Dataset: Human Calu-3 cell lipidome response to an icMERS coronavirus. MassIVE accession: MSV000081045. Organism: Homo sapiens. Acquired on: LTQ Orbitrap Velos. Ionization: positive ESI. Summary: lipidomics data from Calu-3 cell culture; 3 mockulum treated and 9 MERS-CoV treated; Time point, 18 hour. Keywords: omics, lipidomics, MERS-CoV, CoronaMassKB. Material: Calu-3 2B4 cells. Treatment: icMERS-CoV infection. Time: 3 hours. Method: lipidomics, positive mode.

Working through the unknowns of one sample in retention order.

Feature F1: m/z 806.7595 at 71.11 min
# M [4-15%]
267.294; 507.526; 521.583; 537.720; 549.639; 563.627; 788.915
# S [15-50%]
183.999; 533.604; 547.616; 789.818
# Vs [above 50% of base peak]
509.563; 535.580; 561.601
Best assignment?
Tentative composition C51H100NO5+.

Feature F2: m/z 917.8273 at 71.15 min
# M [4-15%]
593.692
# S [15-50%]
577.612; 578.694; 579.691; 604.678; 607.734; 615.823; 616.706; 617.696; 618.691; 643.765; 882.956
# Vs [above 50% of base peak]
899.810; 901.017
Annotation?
Tentative composition C57H109N2O6+. A better scan would help confirm this.

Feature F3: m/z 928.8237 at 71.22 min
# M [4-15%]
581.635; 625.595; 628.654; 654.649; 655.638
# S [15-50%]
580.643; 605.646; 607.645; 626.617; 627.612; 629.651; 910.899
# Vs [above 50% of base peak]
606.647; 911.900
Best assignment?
Ion formula C59H108NO6+; adduct and structure open. What was isolated is the M+2 isotope of that ion.

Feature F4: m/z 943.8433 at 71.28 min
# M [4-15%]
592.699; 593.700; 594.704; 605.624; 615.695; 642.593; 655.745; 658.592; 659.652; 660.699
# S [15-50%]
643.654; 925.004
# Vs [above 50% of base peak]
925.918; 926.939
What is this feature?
Tentative composition C59H111N2O6+. Another ion of the same compound would help confirm this.

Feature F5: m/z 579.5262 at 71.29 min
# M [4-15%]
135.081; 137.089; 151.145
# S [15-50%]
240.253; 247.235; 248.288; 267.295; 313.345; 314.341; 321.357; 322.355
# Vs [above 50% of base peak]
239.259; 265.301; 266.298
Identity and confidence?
By mass alone: 135.081 C9H11O+.

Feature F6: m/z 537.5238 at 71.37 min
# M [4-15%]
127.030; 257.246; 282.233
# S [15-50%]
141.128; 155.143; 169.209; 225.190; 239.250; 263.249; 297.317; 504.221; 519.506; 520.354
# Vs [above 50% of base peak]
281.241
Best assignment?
By mass alone: 155.143 C10H19O+, 141.128 C9H17O+.

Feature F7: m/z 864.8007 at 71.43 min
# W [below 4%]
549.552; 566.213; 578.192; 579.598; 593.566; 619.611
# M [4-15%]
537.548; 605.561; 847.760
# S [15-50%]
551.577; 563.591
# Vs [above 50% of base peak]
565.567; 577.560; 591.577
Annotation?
Tentative composition C54H106NO6+.

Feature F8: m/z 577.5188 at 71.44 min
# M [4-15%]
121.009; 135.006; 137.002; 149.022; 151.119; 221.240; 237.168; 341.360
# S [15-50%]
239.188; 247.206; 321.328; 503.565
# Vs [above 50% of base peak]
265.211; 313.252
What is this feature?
Tentative composition C37H69O4+. A better scan would help confirm this.

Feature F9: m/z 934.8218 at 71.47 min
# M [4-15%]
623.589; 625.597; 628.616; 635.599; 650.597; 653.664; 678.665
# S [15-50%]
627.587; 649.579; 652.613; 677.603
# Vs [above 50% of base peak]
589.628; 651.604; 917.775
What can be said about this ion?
Tentative composition C61H108NO5+. A better scan would help confirm this.

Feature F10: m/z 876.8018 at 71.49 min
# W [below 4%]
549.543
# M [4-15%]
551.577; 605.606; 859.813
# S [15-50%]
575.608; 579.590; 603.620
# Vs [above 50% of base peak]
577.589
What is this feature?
Ion formula C55H106NO6+; adduct and structure open. A better scan would help confirm this.

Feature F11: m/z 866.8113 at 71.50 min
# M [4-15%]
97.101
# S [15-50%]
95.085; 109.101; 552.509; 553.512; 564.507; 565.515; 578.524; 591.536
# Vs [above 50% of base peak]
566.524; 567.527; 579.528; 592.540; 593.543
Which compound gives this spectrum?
Tentative composition C54H106NO6+. What was isolated is the M+2 isotope of that ion.

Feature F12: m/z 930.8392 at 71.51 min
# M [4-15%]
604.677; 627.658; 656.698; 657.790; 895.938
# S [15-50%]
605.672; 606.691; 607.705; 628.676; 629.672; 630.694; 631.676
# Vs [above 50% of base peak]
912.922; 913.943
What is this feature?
Ion formula C59H110NO6+; adduct and structure open. What was isolated is the M+2 isotope of that ion.

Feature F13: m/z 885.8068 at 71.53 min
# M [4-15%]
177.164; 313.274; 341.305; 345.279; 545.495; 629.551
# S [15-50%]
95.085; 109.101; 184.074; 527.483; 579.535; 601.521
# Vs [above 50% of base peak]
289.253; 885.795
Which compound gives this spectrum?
By mass alone: 109.101 C8H13+, 95.085 C7H11+.

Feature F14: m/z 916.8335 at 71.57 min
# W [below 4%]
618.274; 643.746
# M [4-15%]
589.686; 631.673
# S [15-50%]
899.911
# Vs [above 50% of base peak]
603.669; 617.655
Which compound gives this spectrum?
Tentative composition C58H110NO6+. A better scan would help confirm this.

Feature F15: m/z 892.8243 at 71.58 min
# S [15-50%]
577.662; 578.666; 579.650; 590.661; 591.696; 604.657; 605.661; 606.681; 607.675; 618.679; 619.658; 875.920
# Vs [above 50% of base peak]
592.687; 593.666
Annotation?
Tentative composition C56H108NO6+. What was isolated is the M+2 isotope of that ion.

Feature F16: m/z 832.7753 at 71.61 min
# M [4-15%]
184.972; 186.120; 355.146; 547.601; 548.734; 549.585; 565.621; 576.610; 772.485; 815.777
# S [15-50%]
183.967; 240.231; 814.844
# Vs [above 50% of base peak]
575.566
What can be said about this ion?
Tentative composition C53H102NO5+. Confidence 0.57.
Peak formulas, by exact mass: 576.610 C39H78NO+ | 815.777 C53H101NO4+•
Candidates for C53H101NO5 [M+H]+, with the chance of each: CCCCCCCCCCC=CC(O)C(CO)NC(=O)CCCCCCCCCC=CCCCCCCCCOC(=O)CCCCCCCCCCCCCCCCC (0.05) | CCCCCCCCCCC=CC(O)C(CO)NC(=O)CCCCCCCCCC=CCCCCCCOC(=O)CCCCCCCCCCCCCCCCCCC (0.05) | CCCCCCCCCCC=CC(O)C(CO)NC(=O)CCCCCCCCCC=CCCCCCCCCCCCOC(=O)CCCCCCCCCCCCCC (0.04) | CCCCCCCCCCC=CC(O)C(CO)NC(=O)CCCCCCCCCC=CCCCCCCCCCCOC(=O)CCCCCCCCCCCCCCC (0.04) | CCCCCCCCCCC=CC(O)C(CO)NC(=O)CCCCCCCC=CCCCCCCCCCOC(=O)CCCCCCCCCCCCCCCCCC (0.04) | something else (0.78)

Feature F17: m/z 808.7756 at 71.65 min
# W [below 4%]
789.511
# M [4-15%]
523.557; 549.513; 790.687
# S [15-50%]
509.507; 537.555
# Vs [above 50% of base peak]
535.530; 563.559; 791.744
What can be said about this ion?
Tentative composition C51H102NO5+. A better scan would help confirm this.

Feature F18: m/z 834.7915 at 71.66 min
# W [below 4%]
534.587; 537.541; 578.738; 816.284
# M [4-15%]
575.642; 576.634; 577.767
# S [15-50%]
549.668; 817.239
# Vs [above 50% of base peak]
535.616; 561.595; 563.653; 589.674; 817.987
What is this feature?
Tentative composition C53H104NO5+.

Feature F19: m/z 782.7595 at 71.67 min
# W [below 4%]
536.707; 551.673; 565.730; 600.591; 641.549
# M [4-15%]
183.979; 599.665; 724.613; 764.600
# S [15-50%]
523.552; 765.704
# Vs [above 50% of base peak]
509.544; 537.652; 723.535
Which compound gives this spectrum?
Tentative composition C49H100NO5+. A better scan would help confirm this. Much of the strong signal is not assigned to this ion.

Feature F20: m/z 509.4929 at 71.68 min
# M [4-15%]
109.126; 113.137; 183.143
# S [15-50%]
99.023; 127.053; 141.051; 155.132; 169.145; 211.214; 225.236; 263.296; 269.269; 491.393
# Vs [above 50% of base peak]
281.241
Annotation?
Tentative composition C33H65O3+. A better scan would help confirm this. Much of the strong signal is not assigned to this ion.

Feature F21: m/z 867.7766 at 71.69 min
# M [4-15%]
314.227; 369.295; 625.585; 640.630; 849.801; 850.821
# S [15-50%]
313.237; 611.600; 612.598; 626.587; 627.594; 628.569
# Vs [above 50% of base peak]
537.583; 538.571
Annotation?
Tentative composition C57H103O5+. A better scan would help confirm this.

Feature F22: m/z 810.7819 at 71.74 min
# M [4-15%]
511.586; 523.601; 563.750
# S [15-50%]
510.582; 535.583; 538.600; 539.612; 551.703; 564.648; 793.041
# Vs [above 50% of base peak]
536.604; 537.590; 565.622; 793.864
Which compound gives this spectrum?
Tentative composition C51H102NO5+. What was isolated is the M+2 isotope of that ion.

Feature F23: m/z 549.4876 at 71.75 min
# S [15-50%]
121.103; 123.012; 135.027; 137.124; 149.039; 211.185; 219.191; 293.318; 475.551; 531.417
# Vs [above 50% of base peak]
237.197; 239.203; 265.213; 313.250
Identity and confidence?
Ion formula C35H65O4+; adduct and structure open. A better scan would help confirm this.

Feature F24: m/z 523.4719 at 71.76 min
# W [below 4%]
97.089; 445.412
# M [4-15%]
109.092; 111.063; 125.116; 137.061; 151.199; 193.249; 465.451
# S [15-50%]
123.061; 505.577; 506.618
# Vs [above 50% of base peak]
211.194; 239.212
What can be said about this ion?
Ion formula C33H63O4+; adduct and structure open. A better scan would help confirm this.

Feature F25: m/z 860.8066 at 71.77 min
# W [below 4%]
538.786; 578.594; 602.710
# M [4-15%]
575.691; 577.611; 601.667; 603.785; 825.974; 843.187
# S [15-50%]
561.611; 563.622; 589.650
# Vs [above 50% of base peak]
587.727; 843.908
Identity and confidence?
Tentative composition C55H106NO5+. A better scan would help confirm this.

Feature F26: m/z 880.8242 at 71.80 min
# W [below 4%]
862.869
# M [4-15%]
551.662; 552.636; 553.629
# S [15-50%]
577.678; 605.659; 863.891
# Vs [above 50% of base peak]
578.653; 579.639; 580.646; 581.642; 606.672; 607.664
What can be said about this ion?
Tentative composition C55H108NO6+. What was isolated is the M+2 isotope of that ion.

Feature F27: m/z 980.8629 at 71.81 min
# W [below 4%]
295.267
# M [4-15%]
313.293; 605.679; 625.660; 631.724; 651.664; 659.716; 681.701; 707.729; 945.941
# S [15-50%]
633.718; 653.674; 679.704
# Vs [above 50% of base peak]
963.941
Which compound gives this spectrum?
Tentative composition C63H114NO6+.

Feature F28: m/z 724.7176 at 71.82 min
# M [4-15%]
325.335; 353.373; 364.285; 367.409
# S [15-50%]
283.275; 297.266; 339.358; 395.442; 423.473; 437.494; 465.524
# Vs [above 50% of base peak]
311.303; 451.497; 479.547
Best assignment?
Tentative composition C46H94NO4+. A better scan would help confirm this. Much of the strong signal is not assigned to this ion.

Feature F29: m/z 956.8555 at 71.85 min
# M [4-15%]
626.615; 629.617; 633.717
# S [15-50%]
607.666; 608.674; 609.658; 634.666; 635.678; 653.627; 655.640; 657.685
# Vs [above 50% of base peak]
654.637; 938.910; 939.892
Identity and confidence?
Tentative composition C61H112NO6+. What was isolated is the M+2 isotope of that ion.
